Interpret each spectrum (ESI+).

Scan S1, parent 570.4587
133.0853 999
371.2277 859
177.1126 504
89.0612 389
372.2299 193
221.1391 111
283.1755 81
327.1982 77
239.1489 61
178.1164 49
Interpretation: C29H64NO9+; most likely C29H60O9 as [M+NH4]+. No structure assigned. A better scan would help confirm this. Confidence 0.90. Eluted at 8.1 min.
Assigned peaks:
m/z 221.1391 C10H21O5+
m/z 239.1489 C10H23O6+
m/z 283.1755 C12H27O7+
m/z 371.2277 C16H35O9+
Possible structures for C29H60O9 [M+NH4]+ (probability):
CCCCCCCCCCCC(C)OCCOCCOCCOCCOCCOCCOCCOCCO (0.23)
CCCCCCCCCCCCCOCCOCCOCCOCCOCCOCCOCCOCCO (0.13)
CCCCCCCCCCC(CC)OCCOCCOCCOCCOCCOCCOCCOCCO (in silico) (0.03)
CCCCCCC(CCCCCC)OCCOCCOCCOCCOCCOCCOCCOCCO (in silico) (0.03)
other (0.58)

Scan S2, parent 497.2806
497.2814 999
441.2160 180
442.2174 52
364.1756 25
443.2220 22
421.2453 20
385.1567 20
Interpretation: Composition C28H43NaO4P+; not identified further. Another ion of the same compound would help confirm this. Eluted at 8.3 min.

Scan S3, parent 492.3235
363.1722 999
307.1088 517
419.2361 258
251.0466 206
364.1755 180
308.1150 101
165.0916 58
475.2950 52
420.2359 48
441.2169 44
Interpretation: [M+NH4]+ of C28H43O4P; best candidate, uncertain: bis(2,4-ditert-butylphenyl) hydrogen phosphate, CC(C)(C)c1ccc(OP(=O)(O)Oc2ccc(C(C)(C)C)cc2C(C)(C)C)c(C(C)(C)C)c1. Likely class: Organic phosphoric acids and derivatives. Confidence 0.63. Eluted at 8.3 min.
Assigned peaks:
m/z 251.0466 C12H12O4P+
m/z 363.1722 C20H28O4P+
m/z 419.2361 C24H36O4P+ (C4H11N lost)
Possible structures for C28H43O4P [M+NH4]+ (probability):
bis(2,4-ditert-butylphenyl) hydrogen phosphate, CC(C)(C)c1ccc(OP(=O)(O)Oc2ccc(C(C)(C)C)cc2C(C)(C)C)c(C(C)(C)C)c1 (0.63)
bis(2,6-ditert-butylphenyl) hydrogen phosphate, CC(C)(C)c1cccc(C(C)(C)C)c1OP(=O)(O)Oc1c(C(C)(C)C)cccc1C(C)(C)C (0.04)
bis(3,5-ditert-butylphenyl) hydrogen phosphate, CC(C)(C)c1cc(OP(=O)(O)Oc2cc(C(C)(C)C)cc(C(C)(C)C)c2)cc(C(C)(C)C)c1 (0.03)
other (0.30)

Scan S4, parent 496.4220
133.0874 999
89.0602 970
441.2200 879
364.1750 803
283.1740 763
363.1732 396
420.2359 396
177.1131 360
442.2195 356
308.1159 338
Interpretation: Best ion formula, uncertain: C26H58NO7+. A better scan would help confirm this. Some main peaks are unassigned, so the spectrum may be mixed. Eluted at 8.5 min.

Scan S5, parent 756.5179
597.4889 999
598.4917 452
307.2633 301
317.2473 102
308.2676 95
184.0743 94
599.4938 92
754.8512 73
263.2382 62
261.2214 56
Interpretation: Best ion formula, uncertain: C41H75NO9P+. Confidence 0.61. Eluted at 9.1 min.
Assigned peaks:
m/z 184.0743 C5H15NO4P+
m/z 261.2214 C18H29O+
m/z 317.2473 C21H33O2+
m/z 597.4889 C39H65O4+

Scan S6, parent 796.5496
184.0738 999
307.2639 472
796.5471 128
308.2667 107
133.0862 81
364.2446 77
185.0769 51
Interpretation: Best ion formula, uncertain: C42H80NNaO9P+. This spectrum alone may not be enough to confirm it. Confidence 0.51. Eluted at 9.5 min.

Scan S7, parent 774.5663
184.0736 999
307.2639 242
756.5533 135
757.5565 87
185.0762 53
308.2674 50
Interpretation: C42H81NO9P+; most likely C42H80NO9P as [M+H]+. No structure assigned. Confidence 0.75. Eluted at 9.6 min.
Assigned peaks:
m/z 184.0736 C5H15NO4P+

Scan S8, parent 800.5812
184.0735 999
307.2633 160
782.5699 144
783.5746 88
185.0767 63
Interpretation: A weak lead: PC 36:3;O, C44H82NO9P, [M+H]+. A better scan would help confirm this. Confidence 0.53. Eluted at 9.7 min.
Assigned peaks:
m/z 184.0735 C5H15NO4P+
m/z 782.5699 C44H81NO8P+ (H2O lost)

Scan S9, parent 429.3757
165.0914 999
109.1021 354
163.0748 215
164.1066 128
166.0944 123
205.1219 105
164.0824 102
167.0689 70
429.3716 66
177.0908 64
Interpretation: Fragments with one fitting formula: 165.0914 C10H13O2+. No formula scored well. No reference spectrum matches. Eluted at 9.8 min.

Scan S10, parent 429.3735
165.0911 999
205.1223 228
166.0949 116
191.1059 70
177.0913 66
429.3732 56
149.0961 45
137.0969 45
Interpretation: C29H49O2+; most likely C29H48O2 as [M+H]+. No structure assigned. Likely class: Prenol lipids. Confidence 0.82. Eluted at 9.9 min.
Assigned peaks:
m/z 137.0969 C9H13O+
m/z 149.0961 C10H13O+
m/z 165.0911 C10H13O2+
m/z 177.0913 C11H13O2+
m/z 205.1223 C13H17O2+
m/z 429.3732 precursor
Possible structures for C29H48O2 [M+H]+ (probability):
Cc1c(C)c2c(c(C)c1O)CCC(C)(C=CCC(C)CCCC(C)CCCC(C)C)O2 (0.19)
Cc1c(C)c2c(c(C)c1O)CCC(C)(CCCC(C)CCCC(C)CCC1CC1C)O2 (0.05)
C=C(C)C(CCC(C)CCCC(C)C)CCC1(C)CCc2c(C)c(O)c(C)c(C)c2O1 (0.04)
CCCCCCCCCCCCCC=CCC1(C)CCc2c(C)c(O)c(C)c(C)c2O1 (0.03)
other (0.69)

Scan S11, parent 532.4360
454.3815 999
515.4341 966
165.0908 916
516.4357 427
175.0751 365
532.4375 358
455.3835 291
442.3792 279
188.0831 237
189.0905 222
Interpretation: Best ion formula, uncertain: C33H58NO4+. Confidence 0.70. Eluted at 9.9 min.
Assigned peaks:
m/z 165.0908 C10H13O2+
m/z 175.0751 C11H11O2+
m/z 188.0831 C12H12O2+•
m/z 454.3815 C31H50O2+•
m/z 515.4341 C33H57NO3+•
m/z 532.4375 precursor

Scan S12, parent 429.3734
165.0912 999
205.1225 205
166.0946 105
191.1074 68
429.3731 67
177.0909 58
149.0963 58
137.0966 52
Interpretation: C29H49O2+; most likely C29H48O2 as [M+H]+. No structure assigned. Confidence 0.81. Eluted at 9.9 min.
Assigned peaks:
m/z 137.0966 C9H13O+
m/z 149.0963 C10H13O+
m/z 165.0912 C10H13O2+
m/z 177.0909 C11H13O2+
m/z 191.1074 C12H15O2+
m/z 205.1225 C13H17O2+
m/z 429.3731 precursor
Possible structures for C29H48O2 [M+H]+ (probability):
Cc1c(C)c2c(c(C)c1O)CCC(C)(C=CCC(C)CCCC(C)CCCC(C)C)O2 (0.19)
Cc1c(C)c2c(c(C)c1O)CCC(C)(CCCC(C)CCCC(C)CCC1CC1C)O2 (0.05)
C=C(C)C(CCC(C)CCCC(C)C)CCC1(C)CCc2c(C)c(O)c(C)c(C)c2O1 (0.04)
CCCCCCCCCCCCCC=CCC1(C)CCc2c(C)c(O)c(C)c(C)c2O1 (0.03)
other (0.69)

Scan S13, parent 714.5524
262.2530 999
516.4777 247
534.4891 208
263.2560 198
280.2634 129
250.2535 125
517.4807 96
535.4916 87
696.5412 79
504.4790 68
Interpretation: A weak lead: HexCer 34:2;O3, C40H75NO9, [M+H]+. Confidence 0.53. Eluted at 9.9 min.
Assigned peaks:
m/z 250.2535 C17H32N+
m/z 262.2530 C18H32N+
m/z 280.2634 C18H34NO+
m/z 504.4790 C33H62NO2+
m/z 516.4777 C34H62NO2+
m/z 534.4891 C34H64NO3+
m/z 696.5412 C40H74NO8+ (H2O lost)

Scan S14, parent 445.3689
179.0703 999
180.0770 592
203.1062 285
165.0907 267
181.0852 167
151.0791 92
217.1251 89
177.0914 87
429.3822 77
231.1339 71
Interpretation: Best ion formula, uncertain: C29H49O3+. This spectrum alone may not be enough to confirm it. Confidence 0.52. Eluted at 9.9 min.
Assigned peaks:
m/z 165.0907 C10H13O2+
m/z 177.0914 C11H13O2+
m/z 179.0703 C10H11O3+
m/z 203.1062 C13H15O2+

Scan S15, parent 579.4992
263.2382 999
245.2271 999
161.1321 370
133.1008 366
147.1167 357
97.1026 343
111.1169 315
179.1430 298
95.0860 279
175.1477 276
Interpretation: Best ion formula, uncertain: C36H67O5+. Confidence 0.52. Eluted at 10.1 min.
Assigned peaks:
m/z 95.0860 C7H11+
m/z 111.1169 C8H15+
m/z 147.1167 C11H15+
m/z 161.1321 C12H17+
m/z 175.1477 C13H19+
m/z 179.1430 C12H19O+
Possible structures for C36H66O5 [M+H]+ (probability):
CCCCCCC(O)CC=CCCCCCCCC(=O)OC(CC=CCCCCCCCC(=O)O)CCCCCC (0.16)
CCCCCCC(O)CC=CCCCCCCCC(=O)OC(=O)CCCCCCCC=CCC(O)CCCCCC (0.07)
CCCCCCC(CC=CCCCCCCCC(=O)O)OC(CC=CCCCCCCCC(=O)O)CCCCCC (0.05)
10-[(Z)-10-hydroxyoctadec-12-enoyl]oxyoctadec-12-enoic acid, CCCCCC=CCC(O)CCCCCCCCC(=O)OC(CC=CCCCCC)CCCCCCCCC(=O)O (0.03)
other (0.69)

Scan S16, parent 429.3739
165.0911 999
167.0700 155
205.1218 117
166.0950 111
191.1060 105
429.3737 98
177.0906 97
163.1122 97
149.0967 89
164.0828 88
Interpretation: C29H49O2+; most likely C29H48O2 as [M+H]+. No structure assigned. Confidence 0.72. Eluted at 10.4 min.
Assigned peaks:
m/z 149.0967 C10H13O+
m/z 163.1122 C11H15O+
m/z 165.0911 C10H13O2+
m/z 177.0906 C11H13O2+
m/z 429.3737 precursor
Possible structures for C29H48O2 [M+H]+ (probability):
C=C(C)CCCC(C)CCCC(C)CCCC1(C)CCc2c(C)c(O)c(C)c(C)c2O1 (0.30)
C=C(C)C(CCC(C)CCCC(C)C)CCC1(C)CCc2c(C)c(O)c(C)c(C)c2O1 (0.03)
other (0.67)

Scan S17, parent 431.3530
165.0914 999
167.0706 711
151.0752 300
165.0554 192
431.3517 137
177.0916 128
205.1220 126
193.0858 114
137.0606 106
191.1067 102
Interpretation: Best ion formula, uncertain: C28H47O3+. A better scan would help confirm this. Confidence 0.70. Eluted at 10.6 min.
Assigned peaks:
m/z 137.0606 C8H9O2+
m/z 151.0752 C9H11O2+
m/z 165.0554 C9H9O3+
m/z 165.0914 C10H13O2+
m/z 167.0706 C9H11O3+
m/z 177.0916 C11H13O2+
m/z 191.1067 C12H15O2+
m/z 193.0858 C11H13O3+
m/z 205.1220 C13H17O2+
m/z 431.3517 precursor
Possible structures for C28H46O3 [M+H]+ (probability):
CC1=C(C)C2=C(CCC(C)(CCCC(C)CCCC(C)CCCC(C)C)O2)C(=O)C1=O (0.07)
CC(=CCC1=C(O)C(C)=C(C)C(=O)C1=O)CCCC(C)CCCC(C)CCCC(C)C (0.04)
Cc1c(O)cc2c(c1C)OC(C)(CCCC(C)CCCC(C)CCCC(C)C)CC2=O (0.03)
other (0.86)

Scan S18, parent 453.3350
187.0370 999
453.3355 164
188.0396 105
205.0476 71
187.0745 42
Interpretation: Best ion formula, uncertain: C28H46NaO3+. Confidence 0.58. Eluted at 10.6 min.
Assigned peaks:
m/z 187.0370 C9H8NaO3+
m/z 453.3355 precursor
Possible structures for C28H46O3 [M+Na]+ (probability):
Cc1c(O)cc2c(c1C=O)OC(C)(CCCC(C)CCCC(C)CCCC(C)C)CC2 (0.11)
Cc1cc(O)c(C=O)c2c1OC(C)(CCCC(C)CCCC(C)CCCC(C)C)CC2 (0.10)
CC(=O)c1c(O)ccc2c1OC(C)(CCCC(C)CCCC(C)CCCC(C)C)CC2 (0.06)
CC(=O)c1cc2c(cc1O)OC(C)(CCCC(C)CCCC(C)CCCC(C)C)CC2 (0.04)
other (0.69)

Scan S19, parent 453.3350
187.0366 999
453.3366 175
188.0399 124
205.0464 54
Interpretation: Best ion formula, uncertain: C28H46NaO3+. Confidence 0.58. Eluted at 10.6 min.
Assigned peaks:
m/z 187.0366 C9H8NaO3+
m/z 453.3366 precursor
Possible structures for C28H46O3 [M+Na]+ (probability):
Cc1c(O)cc2c(c1C=O)OC(C)(CCCC(C)CCCC(C)CCCC(C)C)CC2 (0.11)
Cc1cc(O)c(C=O)c2c1OC(C)(CCCC(C)CCCC(C)CCCC(C)C)CC2 (0.10)
CC(=O)c1c(O)ccc2c1OC(C)(CCCC(C)CCCC(C)CCCC(C)C)CC2 (0.06)
CC(=O)c1cc2c(cc1O)OC(C)(CCCC(C)CCCC(C)CCCC(C)C)CC2 (0.04)
other (0.69)

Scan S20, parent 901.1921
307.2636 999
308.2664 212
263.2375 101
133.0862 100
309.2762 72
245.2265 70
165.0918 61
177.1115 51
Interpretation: Fragments with one fitting formula: 165.0918 C10H13O2+. No formula scored well. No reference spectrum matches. Eluted at 10.8 min.

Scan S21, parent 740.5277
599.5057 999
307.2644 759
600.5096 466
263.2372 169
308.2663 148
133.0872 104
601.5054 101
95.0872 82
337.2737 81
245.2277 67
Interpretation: Best ion formula, uncertain: C37H70N7O8+. This spectrum alone may not be enough to confirm it. Confidence 0.60. Eluted at 10.9 min.
Assigned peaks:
m/z 337.2737 C21H37O3+

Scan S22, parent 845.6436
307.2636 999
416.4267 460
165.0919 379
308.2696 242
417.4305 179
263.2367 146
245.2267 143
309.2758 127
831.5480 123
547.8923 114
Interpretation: Fragments with one fitting formula: 165.0919 C10H13O2+. No formula scored well. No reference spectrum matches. Eluted at 11.2 min.

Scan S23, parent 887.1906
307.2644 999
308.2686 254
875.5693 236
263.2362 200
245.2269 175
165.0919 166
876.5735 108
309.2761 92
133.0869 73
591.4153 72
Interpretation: Fragments with one fitting formula: 165.0919 C10H13O2+. No formula scored well. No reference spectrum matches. Eluted at 11.4 min.

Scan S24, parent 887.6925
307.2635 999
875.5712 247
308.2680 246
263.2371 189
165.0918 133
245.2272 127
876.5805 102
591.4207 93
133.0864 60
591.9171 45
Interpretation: Fragments with one fitting formula: 165.0918 C10H13O2+. No formula scored well. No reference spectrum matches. Eluted at 11.5 min.

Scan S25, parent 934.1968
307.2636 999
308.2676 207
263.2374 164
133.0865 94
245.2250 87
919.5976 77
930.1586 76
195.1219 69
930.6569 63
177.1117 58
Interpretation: No formula scored well. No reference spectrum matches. Eluted at 11.5 min.

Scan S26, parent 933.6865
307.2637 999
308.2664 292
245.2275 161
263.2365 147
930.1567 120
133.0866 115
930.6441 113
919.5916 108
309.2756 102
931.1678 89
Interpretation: No formula scored well. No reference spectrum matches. Eluted at 11.6 min.

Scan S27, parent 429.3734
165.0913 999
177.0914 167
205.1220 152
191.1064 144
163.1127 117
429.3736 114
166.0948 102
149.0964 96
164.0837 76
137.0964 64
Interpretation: C29H49O2+; most likely C29H48O2 as [M+H]+. No structure assigned. Confidence 0.74. Eluted at 13.2 min.
Assigned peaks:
m/z 137.0964 C9H13O+
m/z 149.0964 C10H13O+
m/z 163.1127 C11H15O+
m/z 165.0913 C10H13O2+
m/z 177.0914 C11H13O2+
m/z 191.1064 C12H15O2+
m/z 205.1220 C13H17O2+
m/z 429.3736 precursor
Possible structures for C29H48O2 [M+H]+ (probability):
C=C(C)CCCC(C)CCCC(C)CCCC1(C)CCc2c(C)c(O)c(C)c(C)c2O1 (0.30)
C=C(C)C(CCC(C)CCCC(C)C)CCC1(C)CCc2c(C)c(O)c(C)c(C)c2O1 (0.03)
other (0.67)

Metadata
Source given for the study: food metagenome
Acquired on: maXis
Setting: liquid
Food category: beverage_nonalcoholic
Method: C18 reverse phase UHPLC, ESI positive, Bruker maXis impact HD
Extract: ethanol-water (9:1)
Material: beverage
Dataset: GFOP - Food - Beverage - Data set 1
Accession: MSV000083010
